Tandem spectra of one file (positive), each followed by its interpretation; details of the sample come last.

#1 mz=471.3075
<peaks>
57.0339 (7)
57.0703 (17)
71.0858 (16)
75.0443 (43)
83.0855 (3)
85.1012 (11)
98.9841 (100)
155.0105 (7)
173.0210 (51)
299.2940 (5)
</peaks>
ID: Tentatively the lipid LPG O-16:0 (C22H47O8P, [M+H]+). Confidence 0.68. Observed at 274 s.
Peak assignments: m/z 57.0339 C3H5O+; m/z 57.0703 C4H9+; m/z 71.0858 C5H11+; m/z 75.0443 C3H7O2+; m/z 85.1012 C6H13+; m/z 98.9841 H4O4P+; m/z 155.0105 C3H8O5P+; m/z 173.0210 C3H10O6P+; m/z 299.2940 C19H39O2+

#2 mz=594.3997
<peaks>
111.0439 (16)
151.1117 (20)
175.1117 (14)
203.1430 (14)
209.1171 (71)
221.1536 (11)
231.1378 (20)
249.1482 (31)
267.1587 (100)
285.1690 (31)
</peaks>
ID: Ion C33H56NO8+, likely [M+NH4]+ of C33H52O8; structure open. Confidence 0.76. Observed at 273 s.
Peak assignments: m/z 111.0439 C6H7O2+; m/z 151.1117 C10H15O+; m/z 175.1117 C12H15O+; m/z 203.1430 C14H19O+; m/z 209.1171 C12H17O3+; m/z 221.1536 C14H21O2+; m/z 231.1378 C15H19O2+; m/z 249.1482 C15H21O3+; m/z 267.1587 C15H23O4+; m/z 285.1690 C15H25O5+
Structure candidates for C33H55NO8 [M+H]+, most likely first: 0.10 Discodermolide, C=CC=CC(C)C(OC(N)=O)C(C)C(O)C(C)CC(C)=CC(C)C(O)C(C)C=CC(O)CC1OC(=O)C(C)C(O)C1C; 0.90 other

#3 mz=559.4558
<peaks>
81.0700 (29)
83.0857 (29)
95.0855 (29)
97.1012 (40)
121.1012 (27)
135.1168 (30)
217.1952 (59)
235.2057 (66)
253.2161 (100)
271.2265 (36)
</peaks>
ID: Tentative composition C32H63O7+. Confidence 0.53. Observed at 267 s.
Peak assignments: m/z 81.0700 C6H9+; m/z 83.0857 C6H11+; m/z 95.0855 C7H11+; m/z 97.1012 C7H13+; m/z 121.1012 C9H13+; m/z 135.1168 C10H15+; m/z 217.1952 C16H25+; m/z 235.2057 C16H27O+; m/z 253.2161 C16H29O2+; m/z 271.2265 C16H31O3+
Structure candidates for C32H62O7 [M+H]+, most likely first: 0.07 O=C(O)CCCCCCCCC(O)CCCCCCOC(=O)CCCCCCCCC(O)CCCCCCO; 0.06 O=C(O)CCCCCCCCC(CCCCCCO)OC(=O)CCCCCCCCC(O)CCCCCCO; 0.87 other

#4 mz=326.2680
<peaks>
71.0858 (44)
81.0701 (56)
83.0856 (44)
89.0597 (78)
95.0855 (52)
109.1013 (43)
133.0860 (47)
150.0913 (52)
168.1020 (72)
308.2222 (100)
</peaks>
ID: Tentative composition C19H36NO3+. Confidence 0.83. Observed at 262 s.
Peak assignments: m/z 71.0858 C5H11+; m/z 81.0701 C6H9+; m/z 83.0856 C6H11+; m/z 95.0855 C7H11+; m/z 109.1013 C8H13+; m/z 150.0913 C9H12NO+; m/z 168.1020 C9H14NO2+

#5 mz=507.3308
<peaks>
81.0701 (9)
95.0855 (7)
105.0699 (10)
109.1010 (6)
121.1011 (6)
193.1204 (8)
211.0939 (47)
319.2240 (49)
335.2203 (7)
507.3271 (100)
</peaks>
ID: Ion C27H48NaO7+, likely [M+Na]+ of C27H48O7; structure open. Confidence 0.83. Observed at 270 s.
Peak assignments: m/z 81.0701 C6H9+; m/z 95.0855 C7H11+; m/z 105.0699 C8H9+; m/z 109.1010 C8H13+; m/z 121.1011 C9H13+; m/z 193.1204 C10H18NaO2+; m/z 211.0939 C9H16NaO4+; m/z 319.2240 C18H32NaO3+; m/z 507.3271 C27H48NaO7+ precursor

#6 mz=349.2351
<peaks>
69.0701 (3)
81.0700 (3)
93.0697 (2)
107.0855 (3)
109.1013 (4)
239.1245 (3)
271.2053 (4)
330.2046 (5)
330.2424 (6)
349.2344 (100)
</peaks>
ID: Small ions: 109.1013 C8H13+, 107.0855 C8H11+, 93.0697 C7H9+, 81.0700 C6H9+, 69.0701 C5H9+. Observed at 262 s.

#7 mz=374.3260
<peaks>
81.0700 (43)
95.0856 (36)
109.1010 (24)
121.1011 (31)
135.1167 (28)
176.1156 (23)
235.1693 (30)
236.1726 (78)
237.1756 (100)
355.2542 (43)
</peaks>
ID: Tentative composition C21H44NO4+. This scan alone may not settle the call. Observed at 259 s.

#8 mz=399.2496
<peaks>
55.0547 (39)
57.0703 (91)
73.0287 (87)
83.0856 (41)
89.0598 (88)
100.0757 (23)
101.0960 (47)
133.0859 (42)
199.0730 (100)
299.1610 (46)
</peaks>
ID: Likely Tri(butoxyethyl)phosphate, CCCCOCCOP(=O)(OCCOCCCC)OCCOCCCC (C18H39O7P, [M+H]+). Confidence 0.83. Observed at 273 s.
Peak assignments: m/z 55.0547 C4H7+; m/z 57.0703 C4H9+; m/z 73.0287 C3H5O2+; m/z 83.0856 C6H11+; m/z 89.0598 C4H9O2+; m/z 101.0960 C6H13O+; m/z 133.0859 C6H13O3+; m/z 199.0730 C6H16O5P+; m/z 299.1610 C12H28O6P+
Structure candidates for C18H39O7P [M+H]+, most likely first: 0.83 Tri(butoxyethyl)phosphate, CCCCOCCOP(=O)(OCCOCCCC)OCCOCCCC; 0.17 other

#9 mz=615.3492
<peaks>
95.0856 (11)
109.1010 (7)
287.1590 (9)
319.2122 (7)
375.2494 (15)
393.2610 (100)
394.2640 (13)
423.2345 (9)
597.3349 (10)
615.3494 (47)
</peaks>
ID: Tentative composition C33H52NaO9+. Confidence 0.55. Observed at 263 s.
Peak assignments: m/z 95.0856 C7H11+; m/z 109.1010 C8H13+; m/z 319.2122 C16H31O6+; m/z 375.2494 C21H36NaO4+; m/z 393.2610 C21H38NaO5+; m/z 423.2345 C21H36NaO7+; m/z 615.3494 C33H52NaO9+ precursor

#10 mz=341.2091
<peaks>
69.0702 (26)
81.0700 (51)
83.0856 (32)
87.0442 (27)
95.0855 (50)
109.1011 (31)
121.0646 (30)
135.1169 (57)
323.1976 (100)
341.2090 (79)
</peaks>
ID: Small ions: 135.1169 C10H15+, 109.1011 C8H13+, 95.0855 C7H11+, 87.0442 C4H7O2+, 83.0856 C6H11+, 81.0700 C6H9+, 69.0702 C5H9+. Observed at 260 s.

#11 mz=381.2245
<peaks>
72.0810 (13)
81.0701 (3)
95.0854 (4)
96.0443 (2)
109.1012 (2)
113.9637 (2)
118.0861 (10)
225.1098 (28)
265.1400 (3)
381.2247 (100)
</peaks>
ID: Tentative composition C19H34NaO6+. This ion alone may not settle the call. Confidence 0.57. Observed at 264 s.
Peak assignments: m/z 81.0701 C6H9+; m/z 95.0854 C7H11+; m/z 109.1012 C8H13+; m/z 225.1098 C10H18NaO4+; m/z 265.1400 C13H22NaO4+; m/z 381.2247 C19H34NaO6+ precursor

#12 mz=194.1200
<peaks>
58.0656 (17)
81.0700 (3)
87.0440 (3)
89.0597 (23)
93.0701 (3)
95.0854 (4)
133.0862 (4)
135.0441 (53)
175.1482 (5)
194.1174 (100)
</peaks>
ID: Ion C11H16NO2+, likely [M+H]+ of C11H15NO2; structure open. Confidence 0.79. Observed at 268 s.
Peak assignments: m/z 58.0656 C3H8N+; m/z 81.0700 C6H9+; m/z 87.0440 C4H7O2+; m/z 93.0701 C7H9+; m/z 95.0854 C7H11+ (loss of C4H5NO2); m/z 135.0441 C8H7O2+ (loss of C3H9N); m/z 194.1174 C11H16NO2+ precursor
Structure candidates for C11H15NO2 [M+H]+, most likely first: 0.20 Butyl 4-aminobenzoate, CCCCOC(=O)c1ccc(N)cc1; 0.04 pentyl pyridine-4-carboxylate, CCCCCOC(=O)c1ccncc1; 0.76 other

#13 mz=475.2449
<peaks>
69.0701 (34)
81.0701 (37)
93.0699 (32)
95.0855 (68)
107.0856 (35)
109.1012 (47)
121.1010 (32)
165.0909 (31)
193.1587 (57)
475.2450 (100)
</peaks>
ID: Small ions: 121.1010 C9H13+, 109.1012 C8H13+, 107.0856 C8H11+, 95.0855 C7H11+, 93.0699 C7H9+, 81.0701 C6H9+, 69.0701 C5H9+. Ranked ion formulas (unconfirmed): C23H40O8P+, score 0.40. Observed at 263 s.

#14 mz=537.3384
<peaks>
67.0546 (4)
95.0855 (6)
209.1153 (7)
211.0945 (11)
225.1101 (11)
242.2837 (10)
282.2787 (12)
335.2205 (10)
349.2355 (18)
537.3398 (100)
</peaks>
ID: Tentative composition C28H50NaO8+. Confidence 0.71. Observed at 267 s.
Peak assignments: m/z 67.0546 C5H7+; m/z 95.0855 C7H11+; m/z 209.1153 C10H18NaO3+; m/z 211.0945 C9H16NaO4+; m/z 225.1101 C10H18NaO4+; m/z 537.3398 C28H50NaO8+ precursor

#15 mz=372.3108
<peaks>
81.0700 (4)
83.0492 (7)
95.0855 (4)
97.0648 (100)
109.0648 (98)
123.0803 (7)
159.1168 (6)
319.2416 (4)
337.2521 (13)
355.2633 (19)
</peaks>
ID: Tentative composition C21H42NO4+. Confidence 0.68. Observed at 266 s.
Peak assignments: m/z 81.0700 C6H9+; m/z 83.0492 C5H7O+; m/z 97.0648 C6H9O+; m/z 109.0648 C7H9O+; m/z 123.0803 C8H11O+; m/z 159.1168 C12H15+

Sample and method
Source given for the study: environmental samples
Mass spectrometer: Q Exactive
Preparation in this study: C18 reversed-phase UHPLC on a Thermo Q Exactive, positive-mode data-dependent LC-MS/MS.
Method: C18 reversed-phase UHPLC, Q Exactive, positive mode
Project: EMP 500 Metabolomics
